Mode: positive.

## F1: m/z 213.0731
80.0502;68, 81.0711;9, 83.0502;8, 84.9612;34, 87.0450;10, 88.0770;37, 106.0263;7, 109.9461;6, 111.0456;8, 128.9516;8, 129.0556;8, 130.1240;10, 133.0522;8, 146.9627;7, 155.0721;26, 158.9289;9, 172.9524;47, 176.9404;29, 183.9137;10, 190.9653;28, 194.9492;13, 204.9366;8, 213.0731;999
Tentative composition C8H14NaO5+. A better scan would help confirm this. Retention 1.2 min.

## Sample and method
Source: Homo sapiens
Instrument: Q Exactive
Study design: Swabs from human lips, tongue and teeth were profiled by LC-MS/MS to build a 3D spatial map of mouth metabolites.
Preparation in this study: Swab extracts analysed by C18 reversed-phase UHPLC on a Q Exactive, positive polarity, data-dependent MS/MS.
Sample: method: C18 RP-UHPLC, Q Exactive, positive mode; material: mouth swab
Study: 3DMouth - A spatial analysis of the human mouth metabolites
Tags: Human, Swab, Mouth, Teeth
